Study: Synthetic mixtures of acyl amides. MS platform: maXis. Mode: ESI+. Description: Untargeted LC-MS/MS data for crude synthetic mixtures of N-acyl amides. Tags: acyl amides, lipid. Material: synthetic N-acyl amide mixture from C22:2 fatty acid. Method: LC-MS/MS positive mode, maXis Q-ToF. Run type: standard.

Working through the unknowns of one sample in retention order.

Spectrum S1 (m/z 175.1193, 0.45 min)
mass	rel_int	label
84.0811	19.1	C5H10N+ loss of CH5N3O2
86.0603	6.1	C4H8NO+ loss of C2H7N3O
98.0601	17.5	C5H8NO+ loss of CH7N3O
99.0678	19.3
112.0752	13.4
113.0710	100.0	C5H9N2O+ loss of CH6N2O
114.0552	11.2	C5H8NO2+ loss of CH7N3
116.0709	20.7	C5H10NO2+ (*CCCC(N)C(=O)O)
130.0975	24.7	C5H12N3O+ loss of CH3NO
159.0768	28.4
-> Likely Arginine, NC(N)=NCCCC(N)C(=O)O (C6H14N4O2, [M+H]+). Class: Carboxylic acids and derivatives.
Candidates for C6H14N4O2 [M+H]+, with the chance of each: Arginine, NC(N)=NCCCC(N)C(=O)O 72%; 2-amino-5-(carbamoylamino)pentanamide, NC(=O)NCCCC(N)C(N)=O 5%; something else 23%

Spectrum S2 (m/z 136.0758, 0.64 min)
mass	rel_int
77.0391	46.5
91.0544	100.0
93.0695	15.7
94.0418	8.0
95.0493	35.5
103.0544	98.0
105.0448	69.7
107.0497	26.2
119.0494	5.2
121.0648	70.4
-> The ion is C8H10NO+. May be an in-source fragment.

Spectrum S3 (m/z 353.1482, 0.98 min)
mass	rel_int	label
103.0543	5.5	C8H7+
120.0810	100.0	C8H10N+ phenylalanine immonium
121.0837	10.4
131.0490	5.1	C9H7O+
166.0869	52.9	C9H12NO2+
167.0902	4.1
188.0684	50.8	C9H11NNaO2+
189.0697	4.6
-> Likely Phenylalanine, NC(Cc1ccccc1)C(=O)O (C9H11NO2, [2M+Na]+). This ion alone may not settle the call.

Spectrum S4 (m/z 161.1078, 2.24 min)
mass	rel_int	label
91.0546	5.7	C7H7+ loss of C3H6N2
115.0544	17.3	C9H7+ loss of CH6N2
116.0586	3.5
117.0686	21.4
127.0545	3.7
128.0514	3.4
143.0732	42.1	C10H9N+•
144.0810	100.0
145.0842	10.5
155.0608	13.4
-> Likely Tryptamine, NCCc1c[nH]c2ccccc12 (C10H12N2, [M+H]+). Class: Indoles and derivatives.
Candidates for C10H12N2 [M+H]+, with the chance of each: Tryptamine, NCCc1c[nH]c2ccccc12 83%; something else 17%

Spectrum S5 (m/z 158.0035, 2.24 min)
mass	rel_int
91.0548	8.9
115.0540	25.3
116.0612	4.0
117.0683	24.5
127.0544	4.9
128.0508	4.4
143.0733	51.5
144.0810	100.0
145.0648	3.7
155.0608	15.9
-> Unassigned.

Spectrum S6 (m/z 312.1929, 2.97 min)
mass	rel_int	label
95.0607	8.4	C5H7N2+
107.0601	9.7	C6H7N2+
122.0732	10.6	C8H10O+•
134.0716	13.4	C7H8N3+
135.0558	9.1	C7H7N2O+
152.0822	100.0	C7H10N3O+
166.0607	9.1	C7H8N3O2+
198.0878	24.9	C8H12N3O3+
248.1768	9.2	C14H22N3O+ loss of CH2O2 + H2O
266.1846	11.6
-> Ion C15H26N3O4+, likely [M+H]+ of C15H25N3O4; structure open. This scan alone may not settle the call.

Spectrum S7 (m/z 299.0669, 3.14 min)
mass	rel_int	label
197.0706	2.8	C12H9N2O+
198.0540	1.8
225.0655	11.2	C13H9N2O2+ loss of C2H2O3
226.0695	1.6
240.0570	2.1
253.0616	26.9	C14H9N2O3+ loss of CH2O2
254.0676	3.4
281.0567	51.6	C15H9N2O4+ loss of H2O
282.0620	3.4
299.0672	100.0	C15H11N2O5+ (precursor)
-> Best ion formula, uncertain: C15H11N2O5+.

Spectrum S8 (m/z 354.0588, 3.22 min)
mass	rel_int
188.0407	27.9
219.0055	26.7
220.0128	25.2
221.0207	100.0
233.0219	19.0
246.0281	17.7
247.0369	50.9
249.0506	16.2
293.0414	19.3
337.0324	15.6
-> Neutral losses: NH3 to 337.0324.

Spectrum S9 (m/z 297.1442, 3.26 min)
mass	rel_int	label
154.0499	19.1	C7H8NO3+
164.0337	9.2	C8H6NO3+
181.0608	100.0	C8H9N2O3+
182.0628	6.9
194.1178	6.5	C11H16NO2+
210.0413	14.3
224.1311	4.0
253.0617	5.8
281.0569	8.2
297.1475	3.6	C14H21N2O5+ (precursor)
-> Best ion formula, uncertain: C14H21N2O5+. Class: Carboxylic acids and derivatives.

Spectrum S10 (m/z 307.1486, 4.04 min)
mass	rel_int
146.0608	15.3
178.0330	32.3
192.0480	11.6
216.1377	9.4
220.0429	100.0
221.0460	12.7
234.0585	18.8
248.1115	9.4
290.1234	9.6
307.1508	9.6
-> Tentative formulas, best first: C16H23N2O2S+ (69% of fragment height). If right, neutral C16H22N2O2S, [M+H]+. If C16H23N2O2S+: fragments: 248.1115 C14H18NOS+, 234.0585 C12H12NO2S+, 220.0429 C11H10NO2S+, 216.1377 C14H18NO+, 192.0480 C10H10NOS+, 178.0330 C9H8NOS+, 146.0608 C9H8NO+.

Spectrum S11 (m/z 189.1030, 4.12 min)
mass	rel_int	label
91.0551	3.1
115.0548	6.2	C9H7+ loss of C2H6N2O
117.0691	15.9
143.0737	21.7	C10H9N+•
144.0811	100.0
145.0666	3.3
145.0842	11.9
155.0597	9.8	C10H7N2+ loss of CH6O
-> [M+H]+ of C11H12N2O; best candidate, uncertain: N-[2-(1H-indol-3-yl)ethyl]formamide, O=CNCCc1c[nH]c2ccccc12. Class: Indoles and derivatives.
Candidates for C11H12N2O [M+H]+, with the chance of each: N-[2-(1H-indol-3-yl)ethyl]formamide, O=CNCCc1c[nH]c2ccccc12 55%; N-[1-(1H-indol-3-yl)ethyl]formamide, CC(NC=O)c1c[nH]c2ccccc12 6%; something else 39%

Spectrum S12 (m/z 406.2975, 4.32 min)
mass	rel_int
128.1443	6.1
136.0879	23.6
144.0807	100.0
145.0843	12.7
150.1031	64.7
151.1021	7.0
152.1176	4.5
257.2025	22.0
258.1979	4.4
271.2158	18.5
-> Small ions: 128.1443 C8H18N+.

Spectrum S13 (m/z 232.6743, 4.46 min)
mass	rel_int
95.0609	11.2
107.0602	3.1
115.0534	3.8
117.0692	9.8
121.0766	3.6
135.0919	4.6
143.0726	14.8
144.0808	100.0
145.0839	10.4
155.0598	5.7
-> Unknown.

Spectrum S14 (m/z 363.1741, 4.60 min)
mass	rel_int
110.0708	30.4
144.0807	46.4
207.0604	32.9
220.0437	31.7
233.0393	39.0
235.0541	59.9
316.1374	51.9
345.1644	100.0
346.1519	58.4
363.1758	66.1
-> Neutral losses: H2O to 345.1644. Small ions: 110.0708 C5H8N3+. Possible markers: 110.0708 (histidine immonium).

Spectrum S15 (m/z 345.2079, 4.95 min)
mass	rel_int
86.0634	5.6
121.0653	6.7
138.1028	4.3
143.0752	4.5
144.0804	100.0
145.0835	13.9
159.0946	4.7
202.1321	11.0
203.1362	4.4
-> Small ions: 121.0653 C8H9O+.

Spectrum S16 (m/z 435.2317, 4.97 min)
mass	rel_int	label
178.0330	26.0	C9H8NOS+
208.0431	35.6	C10H10NO2S+
220.0418	100.0
221.0476	30.5
234.0563	38.3	C15H8NO2+
358.1833	39.9	C21H28NO2S+ loss of C2H7NO2
400.1957	66.8	C23H30NO3S+ loss of H2O + NH3
417.2219	48.6	C23H33N2O3S+ loss of H2O
418.2102	27.8
435.2310	97.0	C23H35N2O4S+ (precursor)
-> Best ion formula, uncertain: C23H35N2O4S+.

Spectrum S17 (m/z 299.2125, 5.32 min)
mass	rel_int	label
129.0695	31.8	C10H9+
144.0807	54.0
156.0811	100.0	C11H10N+
157.0857	12.0
158.0975	28.2	C11H12N+
168.0809	36.9	C12H10N+
169.0880	11.9	C12H11N+•
185.1091	13.7
186.0910	12.0	C12H12NO+
252.1732	16.8
-> Ion C19H27N2O+, likely [M+H]+ of C19H26N2O; structure open.

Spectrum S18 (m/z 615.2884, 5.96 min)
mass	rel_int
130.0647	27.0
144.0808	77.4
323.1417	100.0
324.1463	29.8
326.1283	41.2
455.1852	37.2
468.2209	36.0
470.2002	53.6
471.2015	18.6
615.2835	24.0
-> Small ions: 130.0647 C9H8N+. Possible markers: 130.0647 (indole methylene).

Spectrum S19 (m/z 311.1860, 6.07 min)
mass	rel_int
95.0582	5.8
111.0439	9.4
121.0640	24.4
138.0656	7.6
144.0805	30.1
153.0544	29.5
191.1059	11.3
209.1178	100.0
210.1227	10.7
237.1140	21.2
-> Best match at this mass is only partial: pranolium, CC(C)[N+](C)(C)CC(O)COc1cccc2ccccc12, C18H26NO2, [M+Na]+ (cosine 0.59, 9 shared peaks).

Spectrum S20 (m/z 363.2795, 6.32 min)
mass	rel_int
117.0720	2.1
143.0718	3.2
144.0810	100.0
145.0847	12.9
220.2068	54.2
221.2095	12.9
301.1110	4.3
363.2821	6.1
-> Tentative formulas, best first: C25H35N2+ (47% of fragment height).

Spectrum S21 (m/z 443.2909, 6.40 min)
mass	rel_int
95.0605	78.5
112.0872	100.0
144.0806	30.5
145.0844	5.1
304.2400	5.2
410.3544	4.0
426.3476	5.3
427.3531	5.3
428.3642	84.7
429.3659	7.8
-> Best ion formula, uncertain: C26H39N2O4+.

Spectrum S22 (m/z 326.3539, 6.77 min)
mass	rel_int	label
115.1229	5.6	C6H15N2+
142.1590	100.0	C9H20N+
143.1629	11.8
144.0816	2.6
185.2014	90.9	C11H25N2+
186.2050	12.6
-> Ion C20H44N3+, likely [M+H]+ of C20H43N3; structure open.

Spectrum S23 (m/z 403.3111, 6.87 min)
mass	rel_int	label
95.0605	23.6	C5H7N2+
95.0849	6.8	C7H11+
112.0859	13.7
121.0646	9.4
144.0810	100.0
145.0829	11.7
260.2361	15.2
262.2544	58.2	C18H32N+
263.2536	10.1
322.2446	10.3
-> Best ion formula, uncertain: C28H39N2+.

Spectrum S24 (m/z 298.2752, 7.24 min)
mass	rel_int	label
81.0704	28.0	C6H9+
83.0867	13.5
88.1125	100.0	C5H14N+
89.1156	6.1
95.0858	65.7	C7H11+
109.1017	41.1	C8H13+
123.1179	11.3	C9H15+
133.1014	7.1	C10H13+
175.1495	11.8
298.2754	37.0	C18H36NO2+ (precursor)
-> Ion C18H36NO2+, likely [M+H]+ of C18H35NO2; structure open.

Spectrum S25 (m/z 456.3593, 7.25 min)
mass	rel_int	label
88.1114	3.3
144.0810	100.0
145.0848	7.9
180.1759	15.0	C12H22N+
208.1702	4.7	C13H22NO+
226.1813	15.1	C13H24NO2+
296.2605	7.5
369.2563	11.4
370.2596	2.6
456.3588	10.8	C28H46N3O2+ (precursor)
-> Best ion formula, uncertain: C28H46N3O2+.
Candidates for C28H45N3O2 [M+H]+, with the chance of each: CCCCCNC(=O)CCCCCCCCCCCC(=O)NCCc1c[nH]c2ccccc12 (in silico) 13%; something else 87%

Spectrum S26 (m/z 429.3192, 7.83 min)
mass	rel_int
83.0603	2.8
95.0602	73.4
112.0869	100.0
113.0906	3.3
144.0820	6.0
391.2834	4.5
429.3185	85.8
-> Small ions: 112.0869 C5H10N3+, 95.0602 C5H7N2+.

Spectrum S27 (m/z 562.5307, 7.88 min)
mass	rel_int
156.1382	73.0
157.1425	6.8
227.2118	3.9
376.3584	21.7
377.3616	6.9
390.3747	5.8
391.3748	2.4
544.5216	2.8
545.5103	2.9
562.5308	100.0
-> Tentative formulas, best first: C35H68N3O2+ (69% of fragment height). If right, neutral C35H67N3O2, [M+H]+. If C35H68N3O2+: fragments: 390.3747 C26H48NO+, 376.3584 C25H46NO+, 227.2118 C13H27N2O+, 156.1382 C9H18NO+.

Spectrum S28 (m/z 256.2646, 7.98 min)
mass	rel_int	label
88.0766	6.5	C4H10NO+
102.0920	7.5	C5H12NO+
107.0482	3.2
116.1064	3.5	C6H14NO+
144.1368	3.5
172.1707	3.7	C10H22NO+ loss of C6H12
185.0735	2.7
186.1854	81.6	C11H24NO+ loss of C5H10
187.1873	6.3
256.2647	100.0	C16H34NO+ (precursor)
-> Ion C16H34NO+, likely [M+H]+ of C16H33NO; structure open. Class: Fatty Acyls.
Candidates for C16H33NO [M+H]+, with the chance of each: amylamine-C11:0, CCCCCCCCCCC(=O)NCCCCC 12%; N-(3-methylbutyl)undecanamide, CCCCCCCCCCC(=O)NCCC(C)C 7%; something else 81%

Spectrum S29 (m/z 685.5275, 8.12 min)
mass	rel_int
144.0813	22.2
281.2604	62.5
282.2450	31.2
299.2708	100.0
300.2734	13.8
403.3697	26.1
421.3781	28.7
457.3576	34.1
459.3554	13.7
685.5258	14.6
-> No confident match or formula.

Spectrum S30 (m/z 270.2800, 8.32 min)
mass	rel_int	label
88.0757	6.6	C4H10NO+
102.0919	6.5	C5H12NO+
116.1072	2.9	C6H14NO+
130.1226	1.4
144.1385	1.5
158.1550	3.3	C9H20NO+
172.1707	1.4
200.2018	62.8	C12H26NO+ loss of C5H10
201.2050	7.6
270.2801	100.0	C17H36NO+ (precursor)
-> Ion C17H36NO+, likely [M+H]+ of C17H35NO; structure open. Class: Fatty Acyls.
Candidates for C17H35NO [M+H]+, with the chance of each: amylamine-C12:0, CCCCCCCCCCCC(=O)NCCCCC 30%; something else 70%
